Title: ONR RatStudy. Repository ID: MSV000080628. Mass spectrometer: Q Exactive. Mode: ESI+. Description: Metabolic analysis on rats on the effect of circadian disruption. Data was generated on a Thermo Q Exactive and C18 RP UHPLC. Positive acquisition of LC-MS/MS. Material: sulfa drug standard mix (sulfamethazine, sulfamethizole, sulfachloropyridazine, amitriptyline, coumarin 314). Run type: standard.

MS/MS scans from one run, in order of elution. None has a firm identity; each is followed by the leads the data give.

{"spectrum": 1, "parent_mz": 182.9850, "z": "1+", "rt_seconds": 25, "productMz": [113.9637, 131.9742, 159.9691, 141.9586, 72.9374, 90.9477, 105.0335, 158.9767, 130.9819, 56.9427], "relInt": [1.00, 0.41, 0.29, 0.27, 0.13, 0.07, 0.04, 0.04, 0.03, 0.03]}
Likely inorganic or metal-containing ion.

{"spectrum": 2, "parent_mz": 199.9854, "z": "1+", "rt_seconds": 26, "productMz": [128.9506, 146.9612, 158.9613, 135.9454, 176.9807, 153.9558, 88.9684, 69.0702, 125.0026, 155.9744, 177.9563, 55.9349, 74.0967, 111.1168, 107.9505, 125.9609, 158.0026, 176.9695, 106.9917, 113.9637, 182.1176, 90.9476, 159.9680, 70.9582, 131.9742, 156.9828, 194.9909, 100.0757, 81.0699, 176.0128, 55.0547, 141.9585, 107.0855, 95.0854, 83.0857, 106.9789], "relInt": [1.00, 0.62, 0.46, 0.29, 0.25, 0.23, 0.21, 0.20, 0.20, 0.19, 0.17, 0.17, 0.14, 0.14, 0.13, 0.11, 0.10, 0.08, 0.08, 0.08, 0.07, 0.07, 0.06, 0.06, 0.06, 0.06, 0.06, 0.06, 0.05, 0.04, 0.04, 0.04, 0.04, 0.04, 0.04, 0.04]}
Likely inorganic or metal-containing ion.

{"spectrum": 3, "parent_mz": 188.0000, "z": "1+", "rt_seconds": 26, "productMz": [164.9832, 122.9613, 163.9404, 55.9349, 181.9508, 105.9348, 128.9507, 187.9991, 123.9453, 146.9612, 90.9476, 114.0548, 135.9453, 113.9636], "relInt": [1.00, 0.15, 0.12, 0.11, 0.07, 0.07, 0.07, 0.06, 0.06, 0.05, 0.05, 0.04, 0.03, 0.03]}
Likely inorganic or metal-containing ion.

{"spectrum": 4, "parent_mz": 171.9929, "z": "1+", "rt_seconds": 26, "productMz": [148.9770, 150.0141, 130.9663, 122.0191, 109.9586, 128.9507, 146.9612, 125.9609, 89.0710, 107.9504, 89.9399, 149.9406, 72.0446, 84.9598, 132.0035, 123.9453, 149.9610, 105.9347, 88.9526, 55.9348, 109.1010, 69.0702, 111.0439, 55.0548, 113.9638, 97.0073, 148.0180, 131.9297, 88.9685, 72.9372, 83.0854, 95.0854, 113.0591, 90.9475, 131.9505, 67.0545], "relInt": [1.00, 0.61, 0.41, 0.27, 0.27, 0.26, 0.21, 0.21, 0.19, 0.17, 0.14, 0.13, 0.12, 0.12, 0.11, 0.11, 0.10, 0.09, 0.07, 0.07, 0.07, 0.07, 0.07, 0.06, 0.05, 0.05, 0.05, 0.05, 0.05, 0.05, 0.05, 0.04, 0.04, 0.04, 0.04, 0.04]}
Likely inorganic or metal-containing ion. This scan alone may not settle the call.

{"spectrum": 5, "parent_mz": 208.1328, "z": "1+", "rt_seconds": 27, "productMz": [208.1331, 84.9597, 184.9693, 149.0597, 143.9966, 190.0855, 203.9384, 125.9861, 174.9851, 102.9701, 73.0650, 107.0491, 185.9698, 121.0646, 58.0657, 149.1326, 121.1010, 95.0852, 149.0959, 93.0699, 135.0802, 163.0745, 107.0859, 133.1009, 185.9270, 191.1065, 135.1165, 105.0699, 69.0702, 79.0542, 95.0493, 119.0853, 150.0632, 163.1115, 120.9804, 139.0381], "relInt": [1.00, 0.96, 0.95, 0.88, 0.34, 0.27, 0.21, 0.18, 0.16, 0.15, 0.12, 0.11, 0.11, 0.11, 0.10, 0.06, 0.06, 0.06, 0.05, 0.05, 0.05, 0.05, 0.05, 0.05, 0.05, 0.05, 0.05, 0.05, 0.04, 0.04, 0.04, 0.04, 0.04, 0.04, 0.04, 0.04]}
Tentative composition C12H18NO2+. The call may need more than this one scan. Much of the strong signal is not assigned to this ion.

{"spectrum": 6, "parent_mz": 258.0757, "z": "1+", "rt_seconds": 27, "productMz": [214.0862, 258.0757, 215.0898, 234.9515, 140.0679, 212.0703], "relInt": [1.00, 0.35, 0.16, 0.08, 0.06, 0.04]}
Tentative composition C14H12NO4+.
Assigned peaks: 212.0703 C13H10NO2+ loss of CH2O2; 214.0862 C13H12NO2+ loss of CO2; 258.0757 precursor

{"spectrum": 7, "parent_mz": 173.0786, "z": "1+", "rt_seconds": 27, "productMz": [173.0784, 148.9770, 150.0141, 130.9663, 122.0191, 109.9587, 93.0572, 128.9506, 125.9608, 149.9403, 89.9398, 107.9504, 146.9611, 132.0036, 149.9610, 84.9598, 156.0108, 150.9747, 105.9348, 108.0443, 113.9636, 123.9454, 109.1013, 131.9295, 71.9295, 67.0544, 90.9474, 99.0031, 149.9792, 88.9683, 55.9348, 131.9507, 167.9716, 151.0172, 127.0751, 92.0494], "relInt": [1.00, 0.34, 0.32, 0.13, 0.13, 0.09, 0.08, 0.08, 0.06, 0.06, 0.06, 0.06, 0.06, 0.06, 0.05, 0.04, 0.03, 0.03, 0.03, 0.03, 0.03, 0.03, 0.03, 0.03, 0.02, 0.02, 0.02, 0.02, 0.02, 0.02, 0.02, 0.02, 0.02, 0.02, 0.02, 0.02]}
Tentative composition C6H14NaO4+. The call may need more than this one scan.

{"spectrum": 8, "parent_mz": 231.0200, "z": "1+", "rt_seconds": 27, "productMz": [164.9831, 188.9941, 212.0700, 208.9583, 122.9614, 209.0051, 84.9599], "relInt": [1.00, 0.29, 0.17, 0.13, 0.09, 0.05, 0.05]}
Likely inorganic or metal-containing ion. This scan alone may not settle the call.

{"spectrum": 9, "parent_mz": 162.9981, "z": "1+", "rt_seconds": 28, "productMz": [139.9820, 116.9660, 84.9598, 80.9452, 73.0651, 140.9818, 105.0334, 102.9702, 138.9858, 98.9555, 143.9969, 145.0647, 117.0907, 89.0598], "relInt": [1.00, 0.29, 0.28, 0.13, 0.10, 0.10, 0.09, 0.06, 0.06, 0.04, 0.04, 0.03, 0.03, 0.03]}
Likely inorganic or metal-containing ion.

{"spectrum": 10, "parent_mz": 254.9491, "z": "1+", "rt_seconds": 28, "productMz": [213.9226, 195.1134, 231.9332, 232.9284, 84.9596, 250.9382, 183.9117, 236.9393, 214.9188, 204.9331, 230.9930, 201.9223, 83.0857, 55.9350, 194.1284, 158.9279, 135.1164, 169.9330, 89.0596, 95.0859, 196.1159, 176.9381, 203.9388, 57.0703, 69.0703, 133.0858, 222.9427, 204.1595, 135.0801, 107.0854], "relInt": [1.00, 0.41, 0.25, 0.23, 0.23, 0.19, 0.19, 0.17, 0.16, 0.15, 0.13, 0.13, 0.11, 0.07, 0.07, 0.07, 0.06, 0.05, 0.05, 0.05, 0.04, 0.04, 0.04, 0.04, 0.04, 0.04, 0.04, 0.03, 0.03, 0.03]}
Likely inorganic or metal-containing ion.

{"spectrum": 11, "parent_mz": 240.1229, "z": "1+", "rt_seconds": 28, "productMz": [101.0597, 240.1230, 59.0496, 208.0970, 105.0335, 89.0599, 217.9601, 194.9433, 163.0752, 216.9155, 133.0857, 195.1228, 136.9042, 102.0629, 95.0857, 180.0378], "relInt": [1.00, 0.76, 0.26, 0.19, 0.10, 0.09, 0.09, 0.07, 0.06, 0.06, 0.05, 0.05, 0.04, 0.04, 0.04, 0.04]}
Tentative composition C12H18NO4+. The call may need more than this one scan.
Assigned peaks: 59.0496 C3H7O+ loss of C9H11NO3; 89.0599 C4H9O2+ loss of C8H9NO2; 101.0597 C5H9O2+ loss of C7H9NO2; 105.0335 C7H5O+ loss of C5H13NO3; 133.0857 C6H13O3+ loss of C6H5NO; 163.0752 C10H11O2+ loss of C2H7NO2; 208.0970 C11H14NO3+ loss of CH4O; 240.1230 precursor

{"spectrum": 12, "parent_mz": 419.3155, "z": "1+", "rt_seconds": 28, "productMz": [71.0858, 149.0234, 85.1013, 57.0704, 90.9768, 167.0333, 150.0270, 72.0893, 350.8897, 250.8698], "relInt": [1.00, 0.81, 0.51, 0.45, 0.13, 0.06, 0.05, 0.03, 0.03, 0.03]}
C26H43O4+; most likely C26H42O4 as [M+H]+. No structure assigned. Class: Benzene and substituted derivatives.
Assigned peaks: 57.0704 C4H9+; 71.0858 C5H11+; 85.1013 C6H13+; 149.0234 C8H5O3+; 167.0333 C8H7O4+
Structure candidates for C26H42O4 [M+H]+, most likely first: Diisononyl phthalate, CC(C)CCCCCCOC(=O)c1ccccc1C(=O)OCCCCCCC(C)C, p=0.30; Bis(3,5,5-trimethylhexyl) phthalate, CC(CCOC(=O)c1ccccc1C(=O)OCCC(C)CC(C)(C)C)CC(C)(C)C, p=0.05; bis(2,4-dimethylheptyl) benzene-1,2-dicarboxylate, CCCC(C)CC(C)COC(=O)c1ccccc1C(=O)OCC(C)CC(C)CCC, p=0.03; other, p=0.62

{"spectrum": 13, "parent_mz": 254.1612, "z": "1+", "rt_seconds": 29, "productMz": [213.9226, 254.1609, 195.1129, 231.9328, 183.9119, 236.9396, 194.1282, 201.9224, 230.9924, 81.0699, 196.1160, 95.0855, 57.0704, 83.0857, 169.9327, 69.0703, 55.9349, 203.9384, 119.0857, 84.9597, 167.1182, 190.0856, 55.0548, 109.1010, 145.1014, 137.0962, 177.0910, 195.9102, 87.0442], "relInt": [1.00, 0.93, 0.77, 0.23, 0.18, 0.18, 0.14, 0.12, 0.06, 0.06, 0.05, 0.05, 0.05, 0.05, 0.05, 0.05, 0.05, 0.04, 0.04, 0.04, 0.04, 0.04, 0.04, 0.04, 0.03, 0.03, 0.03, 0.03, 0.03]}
Tentative composition C11H20N5O2+.

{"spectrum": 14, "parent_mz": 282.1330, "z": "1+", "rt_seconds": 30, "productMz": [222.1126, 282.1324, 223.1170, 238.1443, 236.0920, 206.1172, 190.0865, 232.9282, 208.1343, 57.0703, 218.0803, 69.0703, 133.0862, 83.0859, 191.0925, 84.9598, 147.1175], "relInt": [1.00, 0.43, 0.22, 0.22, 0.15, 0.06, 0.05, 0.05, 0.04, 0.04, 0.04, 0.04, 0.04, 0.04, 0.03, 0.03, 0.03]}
C14H20NO5+; most likely C14H19NO5 as [M+H]+. No structure assigned.
Assigned peaks: 57.0703 C4H9+; 190.0865 C11H12NO2+ loss of C3H8O3; 206.1172 C12H16NO2+ loss of C2H4O3; 208.1343 C12H18NO2+ loss of C2H2O3; 222.1126 C12H16NO3+ loss of C2H4O2; 236.0920 C12H14NO4+ loss of C2H6O; 238.1443 C13H20NO3+ loss of CO2; 282.1324 precursor
Structure candidates for C14H19NO5 [M+H]+, most likely first: CCN(C)c1ccc(C(O)(C(=O)OC)C(=O)OC)cc1, p=0.27; other, p=0.73

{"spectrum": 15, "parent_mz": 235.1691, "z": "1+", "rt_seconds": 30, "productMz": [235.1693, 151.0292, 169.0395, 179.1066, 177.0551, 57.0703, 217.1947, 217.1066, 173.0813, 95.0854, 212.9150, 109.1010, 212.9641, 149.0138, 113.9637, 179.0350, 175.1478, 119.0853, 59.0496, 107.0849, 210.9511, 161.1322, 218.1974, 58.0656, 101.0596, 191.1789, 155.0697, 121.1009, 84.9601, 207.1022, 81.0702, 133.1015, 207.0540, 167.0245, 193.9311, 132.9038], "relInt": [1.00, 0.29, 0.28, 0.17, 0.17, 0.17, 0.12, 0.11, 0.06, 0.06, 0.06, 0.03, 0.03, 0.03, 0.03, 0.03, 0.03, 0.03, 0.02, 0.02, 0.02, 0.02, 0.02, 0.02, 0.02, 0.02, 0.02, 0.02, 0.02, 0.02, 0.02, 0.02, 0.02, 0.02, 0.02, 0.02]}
C15H23O2+; most likely C15H22O2 as [M+H]+. No structure assigned.

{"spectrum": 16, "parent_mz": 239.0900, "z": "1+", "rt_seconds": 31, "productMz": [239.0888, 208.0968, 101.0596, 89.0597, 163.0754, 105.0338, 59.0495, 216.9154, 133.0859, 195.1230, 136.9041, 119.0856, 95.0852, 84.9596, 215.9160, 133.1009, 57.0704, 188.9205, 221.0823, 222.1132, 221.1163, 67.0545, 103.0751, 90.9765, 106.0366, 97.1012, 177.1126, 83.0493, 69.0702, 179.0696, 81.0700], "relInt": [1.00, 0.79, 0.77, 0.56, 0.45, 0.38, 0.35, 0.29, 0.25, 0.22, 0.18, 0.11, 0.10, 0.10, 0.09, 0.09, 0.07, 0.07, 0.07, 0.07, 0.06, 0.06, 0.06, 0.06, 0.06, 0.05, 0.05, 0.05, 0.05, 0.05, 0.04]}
Tentative composition C10H16NaO5+. The call may need more than this one scan.
Assigned peaks: 57.0704 C4H9+ loss of C6H7NaO5; 59.0495 C3H7O+ loss of C7H9NaO4; 67.0545 C5H7+ loss of C5H9NaO5; 69.0702 C5H9+ loss of C5H7NaO5; 81.0700 C6H9+ loss of C4H7NaO5; 83.0493 C5H7O+ loss of C5H9NaO4; 89.0597 C4H9O2+ loss of C6H7NaO3; 95.0852 C7H11+ loss of C3H5NaO5; 97.1012 C7H13+ loss of C3H3NaO5; 101.0596 C5H9O2+ loss of C5H7NaO3; 103.0751 C5H11O2+ loss of C5H5NaO3; 105.0338 C7H5O+ loss of C3H11NaO4; 119.0856 C9H11+ loss of CH5NaO5; 133.0859 C6H13O3+ loss of C4H3NaO2; 163.0754 C10H11O2+ loss of H5NaO3; 179.0696 C10H11O3+ loss of H5NaO2; 239.0888 precursor
